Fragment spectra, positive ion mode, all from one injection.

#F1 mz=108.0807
* 65.039: 97 (C5H5+ (loss of C2H5N))
* 69.045: 112
* 80.050: 152 (C5H6N+ (loss of C2H4))
* 93.057: 381 (C6H7N+•)
* 108.081: 9999 (precursor)
Assignment: Likely formula C7H9N ([M+H]+, ion C7H10N+). RT 229 s.
Chance of each structure for C7H9N [M+H]+: 3-ethylpyridine, CCc1cccnc1 0.22; 4-Methylaniline, Cc1ccc(N)cc1 0.07; Benzylamine, NCc1ccccc1 0.04; 2-ethylpyridine, CCc1ccccn1 0.03; not listed 0.64

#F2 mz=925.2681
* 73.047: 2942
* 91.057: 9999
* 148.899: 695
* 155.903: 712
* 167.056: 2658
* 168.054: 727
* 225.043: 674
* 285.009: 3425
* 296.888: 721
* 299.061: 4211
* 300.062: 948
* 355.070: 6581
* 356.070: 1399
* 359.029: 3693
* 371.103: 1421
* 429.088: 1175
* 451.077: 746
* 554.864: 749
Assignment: Reads as siloxane background ion. RT 230 s.

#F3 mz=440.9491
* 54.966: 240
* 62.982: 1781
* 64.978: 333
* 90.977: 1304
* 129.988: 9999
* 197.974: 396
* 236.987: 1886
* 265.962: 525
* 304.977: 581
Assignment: Reads as inorganic or metal-containing ion. RT 243 s.

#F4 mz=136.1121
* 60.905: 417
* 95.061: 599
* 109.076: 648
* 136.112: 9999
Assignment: Composition C9H14N+; not identified further. RT 244 s.

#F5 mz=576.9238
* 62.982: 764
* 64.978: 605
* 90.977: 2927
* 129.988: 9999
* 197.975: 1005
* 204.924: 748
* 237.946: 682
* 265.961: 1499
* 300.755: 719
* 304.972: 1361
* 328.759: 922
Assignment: Reads as inorganic or metal-containing ion. RT 250 s.

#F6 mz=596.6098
* 77.093: 295
* 90.977: 482
* 158.965: 556
* 177.894: 355
* 226.951: 661
* 281.294: 3776 (C18H37N2+)
* 282.278: 9999 (C18H36NO+)
* 299.306: 3435 (C18H39N2O+)
* 309.325: 3405 (C20H41N2+)
* 310.309: 6845 (C20H40NO+)
* 311.313: 857
* 327.338: 1981 (C20H43N2O+)
* 551.226: 404
* 564.339: 381
* 565.566: 3027 (C36H73N2O2+ (loss of CH5N))
Assignment: Ion formula probably C37H78N3O2+. RT 251 s.
Chance of each structure for C37H74N2O2 [M+NH4]+: N-[2-(heptadecanoylamino)ethyl]octadecanamide, CCCCCCCCCCCCCCCCCC(=O)NCCNC(=O)CCCCCCCCCCCCCCCC 0.31; not listed 0.69

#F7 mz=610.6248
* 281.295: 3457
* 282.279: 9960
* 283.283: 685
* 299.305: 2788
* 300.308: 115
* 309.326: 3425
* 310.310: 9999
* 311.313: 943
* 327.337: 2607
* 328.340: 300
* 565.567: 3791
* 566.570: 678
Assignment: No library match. Candidate ion formulas, none certain: C38H80N3O2+, score 0.82. Top candidate: [M+H]+ of C38H79N3O2. If C38H80N3O2+: fragment formulas: 565.567 C36H73N2O2+, 327.337 C20H43N2O+, 310.310 C20H40NO+, 309.326 C20H41N2+, 299.305 C18H39N2O+, 282.279 C18H36NO+, 281.295 C18H37N2+. Neutral losses: C2H7N to 565.567. RT 262 s.

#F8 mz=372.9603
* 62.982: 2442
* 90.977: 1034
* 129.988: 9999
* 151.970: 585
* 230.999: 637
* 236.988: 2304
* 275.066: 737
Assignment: Reads as inorganic or metal-containing ion. RT 271 s.

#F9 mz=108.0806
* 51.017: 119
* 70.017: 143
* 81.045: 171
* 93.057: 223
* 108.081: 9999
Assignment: Likely formula C7H9N ([M+H]+, ion C7H10N+). RT 289 s.

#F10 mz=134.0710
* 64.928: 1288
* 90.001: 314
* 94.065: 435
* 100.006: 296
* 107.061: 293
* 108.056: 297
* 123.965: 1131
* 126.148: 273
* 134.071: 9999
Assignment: Composition C7H8N3+; not identified further. RT 301 s.

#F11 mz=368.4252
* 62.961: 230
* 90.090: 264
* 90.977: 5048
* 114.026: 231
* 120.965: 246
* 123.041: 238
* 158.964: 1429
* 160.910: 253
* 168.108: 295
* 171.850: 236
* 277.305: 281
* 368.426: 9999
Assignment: Ion formula probably C25H54N+. RT 306 s.

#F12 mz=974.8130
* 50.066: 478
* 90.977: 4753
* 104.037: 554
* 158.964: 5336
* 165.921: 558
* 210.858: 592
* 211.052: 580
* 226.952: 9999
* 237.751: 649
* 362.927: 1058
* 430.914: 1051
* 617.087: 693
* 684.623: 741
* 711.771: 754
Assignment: Likely salt cluster ion: C14H10O24F6Na13+. RT 306 s.

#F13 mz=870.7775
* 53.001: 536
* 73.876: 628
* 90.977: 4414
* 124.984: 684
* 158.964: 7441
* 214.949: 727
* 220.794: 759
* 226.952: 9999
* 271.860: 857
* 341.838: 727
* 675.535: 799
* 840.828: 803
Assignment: Likely salt cluster ion: C9H8O17F12P2Na5K2+. RT 314 s.

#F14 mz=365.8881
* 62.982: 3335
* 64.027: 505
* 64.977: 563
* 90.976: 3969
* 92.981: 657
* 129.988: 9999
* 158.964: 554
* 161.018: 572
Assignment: Reads as inorganic or metal-containing ion. A better scan would help confirm this. RT 318 s.

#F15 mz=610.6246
* 66.021: 660
* 72.034: 535
* 74.097: 798 (C4H12N+)
* 110.949: 558
* 115.107: 609
* 135.003: 646
* 138.848: 686
* 237.220: 622
* 263.178: 683
* 281.295: 3762 (C18H37N2+)
* 282.278: 9999 (C18H36NO+)
* 299.306: 1324 (C18H39N2O+)
* 309.327: 3247 (C20H41N2+)
* 310.311: 7328 (C20H40NO+)
* 311.314: 732
* 327.338: 3723 (C20H43N2O+)
* 355.075: 648
* 565.568: 3899 (C36H73N2O2+ (loss of C2H7N))
Assignment: Ion formula probably C38H80N3O2+. Another ion of the same compound would help confirm this. RT 323 s.

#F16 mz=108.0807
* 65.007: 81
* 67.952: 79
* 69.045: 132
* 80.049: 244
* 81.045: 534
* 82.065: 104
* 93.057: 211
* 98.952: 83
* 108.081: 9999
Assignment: Composition C7H10N+; not identified further. RT 334 s.

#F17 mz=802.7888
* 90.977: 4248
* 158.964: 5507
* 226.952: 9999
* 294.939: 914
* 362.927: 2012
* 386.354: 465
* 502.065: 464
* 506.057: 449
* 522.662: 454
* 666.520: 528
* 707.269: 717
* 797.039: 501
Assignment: Likely salt cluster ion: C9H13O20Cl2Na11K+. RT 336 s.

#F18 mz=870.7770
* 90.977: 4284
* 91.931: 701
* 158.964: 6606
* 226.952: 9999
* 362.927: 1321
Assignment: Likely salt cluster ion: C9H8O17F12P2Na5K2+. RT 342 s.

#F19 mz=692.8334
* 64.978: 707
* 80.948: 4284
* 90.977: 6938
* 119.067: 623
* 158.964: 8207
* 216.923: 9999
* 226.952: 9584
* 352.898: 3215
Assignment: Reads as inorganic or metal-containing ion. RT 347 s.

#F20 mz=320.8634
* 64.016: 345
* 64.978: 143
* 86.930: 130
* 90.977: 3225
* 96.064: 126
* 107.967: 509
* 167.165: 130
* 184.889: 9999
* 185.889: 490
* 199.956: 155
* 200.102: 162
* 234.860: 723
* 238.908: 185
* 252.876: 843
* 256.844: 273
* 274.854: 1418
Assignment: Reads as inorganic or metal-containing ion. RT 355 s.

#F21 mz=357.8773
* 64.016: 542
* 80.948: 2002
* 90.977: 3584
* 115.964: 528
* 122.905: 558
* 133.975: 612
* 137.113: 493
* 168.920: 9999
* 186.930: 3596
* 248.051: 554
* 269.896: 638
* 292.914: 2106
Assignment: Reads as inorganic or metal-containing ion. RT 358 s.

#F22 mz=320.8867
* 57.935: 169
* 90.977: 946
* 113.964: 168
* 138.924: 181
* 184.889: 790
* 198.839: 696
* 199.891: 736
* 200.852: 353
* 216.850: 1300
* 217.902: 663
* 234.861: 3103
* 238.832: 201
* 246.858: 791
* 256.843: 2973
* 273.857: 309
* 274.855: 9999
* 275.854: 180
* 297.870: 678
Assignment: Reads as inorganic or metal-containing ion. RT 360 s.

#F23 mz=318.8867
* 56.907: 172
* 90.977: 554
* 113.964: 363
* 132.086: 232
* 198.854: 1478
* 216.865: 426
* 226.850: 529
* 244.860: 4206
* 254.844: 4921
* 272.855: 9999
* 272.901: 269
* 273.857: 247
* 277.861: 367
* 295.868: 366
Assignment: Reads as inorganic or metal-containing ion. RT 366 s.

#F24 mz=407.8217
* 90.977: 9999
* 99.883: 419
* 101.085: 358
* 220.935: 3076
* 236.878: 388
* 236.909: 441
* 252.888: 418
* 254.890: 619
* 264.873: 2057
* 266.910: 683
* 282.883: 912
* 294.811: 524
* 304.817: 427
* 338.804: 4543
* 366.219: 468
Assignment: Reads as inorganic or metal-containing ion. RT 367 s.

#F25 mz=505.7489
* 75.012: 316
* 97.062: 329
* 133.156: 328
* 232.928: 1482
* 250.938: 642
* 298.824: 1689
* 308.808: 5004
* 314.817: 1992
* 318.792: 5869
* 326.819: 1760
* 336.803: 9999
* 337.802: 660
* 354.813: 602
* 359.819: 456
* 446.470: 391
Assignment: Reads as inorganic or metal-containing ion. RT 383 s.
